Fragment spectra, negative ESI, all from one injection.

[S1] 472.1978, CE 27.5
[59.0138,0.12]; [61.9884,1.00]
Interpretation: Best ion formula, uncertain: C25H30NO8-.
Annotated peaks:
  59.0138 C2H3O2-

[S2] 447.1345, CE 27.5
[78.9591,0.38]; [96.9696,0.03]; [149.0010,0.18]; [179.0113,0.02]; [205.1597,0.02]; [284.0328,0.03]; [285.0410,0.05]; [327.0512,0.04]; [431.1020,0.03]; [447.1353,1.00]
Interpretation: Best ion formula, uncertain: C19H29O8P2-.
Chance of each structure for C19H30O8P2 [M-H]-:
  CC(C)(C)c1ccc(OP2(=O)OCC3(COP(=O)(O)OC3)CO2)c(C(C)(C)C)c1 47%
  something else 53%
Annotated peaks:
  447.1353 C19H29O8P2- precursor
  205.1597 C14H21O-
  179.0113 C5H8O5P-
  149.0010 C4H6O4P-
  96.9696 H2O4P-
  78.9591 O3P-

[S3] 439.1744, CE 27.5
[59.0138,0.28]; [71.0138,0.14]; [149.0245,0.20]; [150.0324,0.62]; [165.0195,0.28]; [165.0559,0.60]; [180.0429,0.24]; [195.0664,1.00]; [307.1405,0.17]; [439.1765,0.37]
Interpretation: Ranked ion formulas (unconfirmed): C18H32O10P- (92% of fragment height). If C18H32O10P-: peaks explained: 195.0664 C10H11O4-, 165.0559 C9H9O3-, 165.0195 C8H5O4-, 149.0245 C8H5O3-, 71.0138 C3H3O2-, 59.0138 C2H3O2-.

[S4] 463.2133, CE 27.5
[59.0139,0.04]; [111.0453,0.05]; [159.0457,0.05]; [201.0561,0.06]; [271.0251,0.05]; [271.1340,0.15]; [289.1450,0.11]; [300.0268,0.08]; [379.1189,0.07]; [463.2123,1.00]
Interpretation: By mass alone: 111.0453 C6H7O2-, 59.0139 C2H3O2-.

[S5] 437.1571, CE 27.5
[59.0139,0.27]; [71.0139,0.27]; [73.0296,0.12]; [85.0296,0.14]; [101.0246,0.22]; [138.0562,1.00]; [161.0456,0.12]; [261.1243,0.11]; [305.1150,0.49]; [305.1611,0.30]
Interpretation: Ranked ion formulas (unconfirmed): C20H25N2O9- (94% of fragment height). If right, neutral C20H26N2O9, [M-H]-. If C20H25N2O9-: peaks explained: 305.1150 C15H17N2O5-, 261.1243 C14H17N2O3-, 161.0456 C6H9O5-, 138.0562 C7H8NO2-, 101.0246 C4H5O3-, 85.0296 C4H5O2-, 73.0296 C3H5O2-, 71.0139 C3H3O2-, 59.0139 C2H3O2-. Neutral losses: C5H8O4 to 305.1150, C6H8O6 to 261.1243.

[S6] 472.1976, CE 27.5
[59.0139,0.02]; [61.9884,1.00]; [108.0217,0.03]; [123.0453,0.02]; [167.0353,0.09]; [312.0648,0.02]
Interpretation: Ranked ion formulas (unconfirmed): C25H30NO8- (95% of fragment height).

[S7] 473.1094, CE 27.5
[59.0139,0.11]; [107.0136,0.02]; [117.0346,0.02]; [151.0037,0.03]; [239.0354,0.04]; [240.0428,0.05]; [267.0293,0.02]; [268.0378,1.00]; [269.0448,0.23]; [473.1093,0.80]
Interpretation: [M-H]- of C23H22O11; probably Apigenin 7-O-(6''-O-acetylglucoside), CC(=O)OCC1OC(Oc2cc(O)c3c(=O)cc(-c4ccc(O)cc4)oc3c2)C(O)C(O)C1O or a near isomer. Likely class: Flavonoids.
Chance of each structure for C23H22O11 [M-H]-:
  CC(=O)OCC1OC(Oc2ccc(-c3cc(=O)c4c(O)cc(O)cc4o3)cc2)C(O)C(O)C1O (in silico) 9%
  Apigenin 7-O-(6''-O-acetylglucoside), CC(=O)OCC1OC(Oc2cc(O)c3c(=O)cc(-c4ccc(O)cc4)oc3c2)C(O)C(O)C1O 8%
  something else 83%
Annotated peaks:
  473.1093 C23H21O11- precursor
  268.0378 C15H8O5-•
  59.0139 C2H3O2-

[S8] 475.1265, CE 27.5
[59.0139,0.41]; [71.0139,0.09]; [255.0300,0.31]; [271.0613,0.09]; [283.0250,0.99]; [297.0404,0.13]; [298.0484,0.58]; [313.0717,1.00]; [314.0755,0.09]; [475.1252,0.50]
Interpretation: [M-H]- of C23H24O11; a weak lead is linaroside, COc1ccc(-c2cc(=O)c3c(O)c(OC)c(OC4OC(CO)C(O)C(O)C4O)cc3o2)cc1 or something close to it.
Annotated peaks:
  475.1252 C23H23O11- precursor
  313.0717 C17H13O6- (loss of C6H10O5)
  298.0484 C16H10O6-•
  297.0404 C16H9O6- (loss of C7H14O5)
  271.0613 C15H11O5-
  71.0139 C3H3O2-
  59.0139 C2H3O2-

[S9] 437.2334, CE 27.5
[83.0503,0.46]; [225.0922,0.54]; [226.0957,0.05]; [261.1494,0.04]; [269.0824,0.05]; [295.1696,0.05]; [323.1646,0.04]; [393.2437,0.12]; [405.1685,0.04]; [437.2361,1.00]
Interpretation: Best ion formula, uncertain: C27H33O5-.
Annotated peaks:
  437.2361 C27H33O5- precursor
  393.2437 C26H33O3- (loss of CO2)
  269.0824 C16H13O4- (loss of C11H20O)
  261.1494 C16H21O3- (loss of C11H12O2)
  225.0922 C15H13O2-
  83.0503 C5H7O-

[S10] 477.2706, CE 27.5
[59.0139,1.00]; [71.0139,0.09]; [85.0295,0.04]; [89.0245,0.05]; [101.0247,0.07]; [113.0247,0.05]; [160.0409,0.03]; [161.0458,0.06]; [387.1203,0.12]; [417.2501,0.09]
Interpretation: C23H41O10-; most likely C21H38O8 as [M+CH3COO]-. No structure assigned. Likely class: Prenol lipids.
Annotated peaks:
  417.2501 C21H37O8- (loss of C2H4O2)
  161.0458 C6H9O5-
  113.0247 C5H5O3-
  101.0247 C4H5O3-
  89.0245 C3H5O3-
  85.0295 C4H5O2-
  71.0139 C3H3O2-
  59.0139 C2H3O2-

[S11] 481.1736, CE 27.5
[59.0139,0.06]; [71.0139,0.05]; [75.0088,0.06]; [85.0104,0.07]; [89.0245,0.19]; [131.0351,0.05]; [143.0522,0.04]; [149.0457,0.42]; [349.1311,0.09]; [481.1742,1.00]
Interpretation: Neutral losses: C5H8O4 to 349.1311. By mass alone: 149.0457 C5H9O5-, 131.0351 C5H7O4-, 89.0245 C3H5O3-, 75.0088 C2H3O3-, 71.0139 C3H3O2-, 59.0139 C2H3O2-.

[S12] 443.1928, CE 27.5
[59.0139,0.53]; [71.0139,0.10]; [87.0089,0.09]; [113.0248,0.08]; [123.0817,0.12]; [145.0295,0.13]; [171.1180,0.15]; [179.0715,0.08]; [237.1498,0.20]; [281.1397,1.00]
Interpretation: [M-H]- of C21H32O10; probably CC(C=CC1(O)C2(C)COC1(C)CC(O)C2)=CC(=O)OC1OC(CO)C(O)C(O)C1O or a near isomer. Likely class: Prenol lipids.
Chance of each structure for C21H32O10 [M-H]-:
  CC(C=CC1(O)C2(C)COC1(C)CC(O)C2)=CC(=O)OC1OC(CO)C(O)C(O)C1O 33%
  dihydrophaseic acid 4-O-glucoside, CC(C=CC1(O)C2(C)COC1(C)CC(OC1OC(CO)C(O)C(O)C1O)C2)=CC(=O)O 4%
  something else 63%
Annotated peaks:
  281.1397 C15H21O5- (loss of C6H10O5)
  237.1498 C14H21O3-
  179.0715 C10H11O3-
  171.1180 C13H15-
  145.0295 C9H5O2-
  123.0817 C8H11O-
  113.0248 C5H5O3-
  87.0089 C3H3O3-
  71.0139 C3H3O2-
  59.0139 C2H3O2-

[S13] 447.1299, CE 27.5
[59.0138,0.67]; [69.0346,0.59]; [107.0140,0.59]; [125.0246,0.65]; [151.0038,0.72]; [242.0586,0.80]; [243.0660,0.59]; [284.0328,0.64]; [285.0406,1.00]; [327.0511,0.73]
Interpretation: [M-H]- of C22H24O10; a weak lead is CC(=O)OC1C(Oc2ccc(O)cc2C(=O)OCc2ccccc2)OC(CO)C(O)C1O or something close to it. Likely class: Organooxygen compounds.
Annotated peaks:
  327.0511 C17H11O7- (loss of C5H12O3)
  285.0406 C15H9O6- (loss of C7H14O4)
  284.0328 C15H8O6-•
  243.0660 C14H11O4-
  242.0586 C14H10O4-•
  125.0246 C6H5O3-
  69.0346 C4H5O-
  59.0138 C2H3O2-

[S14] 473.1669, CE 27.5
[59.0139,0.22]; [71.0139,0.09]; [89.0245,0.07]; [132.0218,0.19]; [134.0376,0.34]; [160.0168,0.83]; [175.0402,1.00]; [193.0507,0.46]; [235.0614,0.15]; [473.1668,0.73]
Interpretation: [M-H]- of C21H30O12; a weak lead is 6-Feruloylglucose 2,3,4-trihydroxy-3-methylbutylglycoside, COc1cc(C=CC(=O)OCC2OC(OCC(O)C(C)(O)CO)C(O)C(O)C2O)ccc1O or something close to it. Likely class: Fatty Acyls.
Chance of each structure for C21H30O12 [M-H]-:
  6-Feruloylglucose 2,3,4-trihydroxy-3-methylbutylglycoside, COc1cc(C=CC(=O)OCC2OC(OCC(O)C(C)(O)CO)C(O)C(O)C2O)ccc1O 7%
  COc1cc(C=CC(=O)OCC2OC(OCC(C)(O)C(O)CO)C(O)C(O)C2O)ccc1O (in silico) 3%
  something else 90%
Annotated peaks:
  473.1668 C21H29O12- precursor
  235.0614 C12H11O5-
  193.0507 C10H9O4-
  175.0402 C10H7O3-
  134.0376 C8H6O2-•
  89.0245 C3H5O3-
  71.0139 C3H3O2-
  59.0139 C2H3O2-

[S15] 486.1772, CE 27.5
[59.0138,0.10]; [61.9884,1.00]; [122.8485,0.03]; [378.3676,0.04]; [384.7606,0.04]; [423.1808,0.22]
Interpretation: Ranked ion formulas (unconfirmed): C25H28NO9- (76% of fragment height). By mass alone: 59.0138 C2H3O2-.

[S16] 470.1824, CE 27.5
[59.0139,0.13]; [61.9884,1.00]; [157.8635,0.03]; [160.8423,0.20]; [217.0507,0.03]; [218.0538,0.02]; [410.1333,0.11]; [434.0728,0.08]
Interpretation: Ranked ion formulas (unconfirmed): C25H28NO8- (49% of fragment height). By mass alone: 59.0139 C2H3O2-.

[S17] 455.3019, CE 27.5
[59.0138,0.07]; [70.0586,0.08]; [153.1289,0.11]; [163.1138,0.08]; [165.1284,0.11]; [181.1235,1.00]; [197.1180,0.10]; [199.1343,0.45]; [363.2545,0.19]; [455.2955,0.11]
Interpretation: Best ion formula, uncertain: C25H43O7-.
Annotated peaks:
  363.2545 C22H35O4- (loss of C3H8O3)
  199.1343 C11H19O3-
  197.1180 C11H17O3-
  181.1235 C11H17O2-
  165.1284 C11H17O-
  163.1138 C11H15O-
  153.1289 C10H17O-
  59.0138 C2H3O2-

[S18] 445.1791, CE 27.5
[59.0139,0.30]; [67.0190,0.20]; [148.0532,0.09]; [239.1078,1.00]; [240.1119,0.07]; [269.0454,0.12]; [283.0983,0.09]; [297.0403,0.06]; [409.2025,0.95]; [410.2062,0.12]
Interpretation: Best ion formula, uncertain: C25H30ClO5-.
Annotated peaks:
  409.2025 C25H29O5- (loss of HCl)
  283.0983 C17H15O4- (loss of C8H15ClO)
  269.0454 C15H9O5- (loss of C10H21Cl)
  239.1078 C16H15O2-
  67.0190 C4H3O-
  59.0139 C2H3O2-

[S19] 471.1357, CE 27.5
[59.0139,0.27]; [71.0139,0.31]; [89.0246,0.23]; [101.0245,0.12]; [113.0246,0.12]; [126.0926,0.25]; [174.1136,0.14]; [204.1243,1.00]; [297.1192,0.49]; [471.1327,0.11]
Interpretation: By mass alone: 174.1136 C8H16NO3-, 126.0926 C7H12NO-, 113.0246 C5H5O3-, 101.0245 C4H5O3-, 89.0246 C3H5O3-, 71.0139 C3H3O2-, 59.0139 C2H3O2-.

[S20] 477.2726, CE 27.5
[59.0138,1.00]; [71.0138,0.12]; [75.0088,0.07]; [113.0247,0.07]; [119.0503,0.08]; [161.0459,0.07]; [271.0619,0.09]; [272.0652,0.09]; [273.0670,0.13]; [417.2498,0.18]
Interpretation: C23H41O10-; most likely C21H38O8 as [M+CH3COO]-. No structure assigned. Likely class: Prenol lipids.
Annotated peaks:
  417.2498 C21H37O8- (loss of C2H4O2)
  161.0459 C6H9O5-
  119.0503 C8H7O-
  113.0247 C5H5O3-
  75.0088 C2H3O3-
  71.0138 C3H3O2-
  59.0138 C2H3O2-

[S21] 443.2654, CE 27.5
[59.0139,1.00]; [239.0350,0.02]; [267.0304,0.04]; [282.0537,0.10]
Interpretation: C23H39O8-; most likely C23H40O8 as [M-H]-. No structure assigned.
Annotated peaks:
  59.0139 C2H3O2-

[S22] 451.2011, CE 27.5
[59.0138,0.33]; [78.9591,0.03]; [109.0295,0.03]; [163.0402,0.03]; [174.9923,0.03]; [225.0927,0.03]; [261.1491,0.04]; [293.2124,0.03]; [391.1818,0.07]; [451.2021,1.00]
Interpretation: By mass alone: 109.0295 C6H5O2-, 59.0138 C2H3O2-.

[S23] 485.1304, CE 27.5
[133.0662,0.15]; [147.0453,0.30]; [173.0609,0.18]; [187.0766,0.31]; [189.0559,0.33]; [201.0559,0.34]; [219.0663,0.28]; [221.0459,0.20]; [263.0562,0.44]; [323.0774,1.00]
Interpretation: [M-H]- of C21H26O13; a weak lead is O=C1CC(c2ccc(OC3OC(CO)C(O)C(O)C3O)cc2)C2(O1)C(=O)OC(C(O)CO)C2O or something close to it.
Chance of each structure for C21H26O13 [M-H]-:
  O=C1CC(c2ccc(OC3OC(CO)C(O)C(O)C3O)cc2)C2(O1)C(=O)OC(C(O)CO)C2O 32%
  something else 68%
Annotated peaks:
  323.0774 C15H15O8- (loss of C6H10O5)
  263.0562 C13H11O6-
  221.0459 C11H9O5-
  219.0663 C12H11O4-
  201.0559 C12H9O3-
  189.0559 C11H9O3-
  187.0766 C12H11O2-
  173.0609 C11H9O2-
  147.0453 C9H7O2-
  133.0662 C9H9O-

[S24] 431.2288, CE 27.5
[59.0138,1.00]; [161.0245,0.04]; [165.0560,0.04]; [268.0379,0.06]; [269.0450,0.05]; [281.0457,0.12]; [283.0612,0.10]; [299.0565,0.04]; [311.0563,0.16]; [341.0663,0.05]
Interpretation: Best ion formula, uncertain: C21H35O9-.
Annotated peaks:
  59.0138 C2H3O2-

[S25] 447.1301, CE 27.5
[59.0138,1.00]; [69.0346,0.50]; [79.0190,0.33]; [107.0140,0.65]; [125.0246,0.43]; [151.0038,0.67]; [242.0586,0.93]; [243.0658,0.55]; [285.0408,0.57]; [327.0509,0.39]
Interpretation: [M-H]- of C22H24O10; a weak lead is CC(=O)OC1C(Oc2ccc(O)cc2C(=O)OCc2ccccc2)OC(CO)C(O)C1O or something close to it. Likely class: Organooxygen compounds.
Annotated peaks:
  327.0509 C17H11O7- (loss of C5H12O3)
  285.0408 C15H9O6- (loss of C7H14O4)
  243.0658 C14H11O4-
  242.0586 C14H10O4-•
  125.0246 C6H5O3-
  79.0190 C5H3O-
  69.0346 C4H5O-
  59.0138 C2H3O2-

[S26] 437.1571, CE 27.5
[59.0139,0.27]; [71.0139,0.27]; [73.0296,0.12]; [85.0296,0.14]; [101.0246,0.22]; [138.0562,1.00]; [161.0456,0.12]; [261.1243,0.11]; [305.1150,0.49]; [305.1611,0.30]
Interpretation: Ranked ion formulas (unconfirmed): C20H25N2O9- (94% of fragment height). If right, neutral C20H26N2O9, [M-H]-. If C20H25N2O9-: fragments: 305.1150 C15H17N2O5-, 261.1243 C14H17N2O3-, 161.0456 C6H9O5-, 138.0562 C7H8NO2-, 101.0246 C4H5O3-, 85.0296 C4H5O2-, 73.0296 C3H5O2-, 71.0139 C3H3O2-, 59.0139 C2H3O2-. Neutral losses: C5H8O4 to 305.1150, C6H8O6 to 261.1243.

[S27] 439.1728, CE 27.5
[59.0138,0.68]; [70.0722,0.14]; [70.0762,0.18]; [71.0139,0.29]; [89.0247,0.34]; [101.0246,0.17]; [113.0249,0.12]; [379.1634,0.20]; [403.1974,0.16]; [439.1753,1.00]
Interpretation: Ranked ion formulas (unconfirmed): C20H27N2O9- (68% of fragment height). If right, neutral C20H28N2O9, [M-H]-. If C20H27N2O9-: main product ions: 113.0249 C5H5O3-, 101.0246 C4H5O3-, 89.0247 C3H5O3-, 71.0139 C3H3O2-, 59.0138 C2H3O2-.

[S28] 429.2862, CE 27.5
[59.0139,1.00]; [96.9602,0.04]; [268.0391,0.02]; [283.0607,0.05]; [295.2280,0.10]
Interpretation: Best ion formula, uncertain: C23H41O7-.
Annotated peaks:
  295.2280 C18H31O3- (loss of C5H10O4)
  59.0139 C2H3O2-

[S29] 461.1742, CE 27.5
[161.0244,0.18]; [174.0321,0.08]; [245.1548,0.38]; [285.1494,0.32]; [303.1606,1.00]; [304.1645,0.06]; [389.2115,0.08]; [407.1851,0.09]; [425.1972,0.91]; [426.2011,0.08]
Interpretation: Best ion formula, uncertain: C25H30ClO6-.
Annotated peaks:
  425.1972 C25H29O6- (loss of HCl)
  303.1606 C18H23O4- (loss of C7H7ClO2)
  285.1494 C18H21O3- (loss of C7H9ClO3)
  245.1548 C16H21O2-
  161.0244 C9H5O3-

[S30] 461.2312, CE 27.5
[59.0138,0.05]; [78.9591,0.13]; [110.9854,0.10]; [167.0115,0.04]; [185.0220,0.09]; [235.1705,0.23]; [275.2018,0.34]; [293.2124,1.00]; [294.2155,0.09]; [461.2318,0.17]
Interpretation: Ranked ion formulas (unconfirmed): C22H38O8P- (76% of fragment height). If right, neutral C22H39O8P, [M-H]-. If C22H38O8P-: fragments: 293.2124 C18H29O3-, 275.2018 C18H27O2-, 235.1705 C15H23O2-, 185.0220 C4H10O6P-, 110.9854 CH4O4P-, 78.9591 O3P-, 59.0138 C2H3O2-.

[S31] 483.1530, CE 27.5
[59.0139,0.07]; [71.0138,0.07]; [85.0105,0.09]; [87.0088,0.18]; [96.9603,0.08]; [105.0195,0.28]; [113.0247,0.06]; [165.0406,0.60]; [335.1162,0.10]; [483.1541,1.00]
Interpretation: By mass alone: 113.0247 C5H5O3-, 105.0195 C3H5O4-, 87.0088 C3H3O3-, 71.0138 C3H3O2-, 59.0139 C2H3O2-.

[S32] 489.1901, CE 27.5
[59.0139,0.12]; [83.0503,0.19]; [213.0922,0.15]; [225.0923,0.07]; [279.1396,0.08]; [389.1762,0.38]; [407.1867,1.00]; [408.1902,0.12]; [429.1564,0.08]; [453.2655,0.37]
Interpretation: By mass alone: 83.0503 C5H7O-, 59.0139 C2H3O2-.

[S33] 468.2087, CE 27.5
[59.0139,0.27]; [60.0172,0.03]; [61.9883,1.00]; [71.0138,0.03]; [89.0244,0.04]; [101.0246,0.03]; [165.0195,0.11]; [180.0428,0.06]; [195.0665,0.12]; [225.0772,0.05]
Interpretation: Ranked ion formulas (unconfirmed): C19H34NO12- (78% of fragment height). If C19H34NO12-: fragment formulas: 225.0772 C11H13O5-, 195.0665 C10H11O4-, 165.0195 C8H5O4-, 59.0139 C2H3O2-.

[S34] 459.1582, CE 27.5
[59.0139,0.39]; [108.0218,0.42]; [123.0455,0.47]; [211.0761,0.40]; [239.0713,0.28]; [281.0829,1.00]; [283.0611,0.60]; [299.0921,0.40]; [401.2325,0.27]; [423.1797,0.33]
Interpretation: By mass alone: 123.0455 C7H7O2-, 59.0139 C2H3O2-.

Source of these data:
Organism listed for the study: Amorpha fruticosa
Mass spectrometer: Q Exactive
Data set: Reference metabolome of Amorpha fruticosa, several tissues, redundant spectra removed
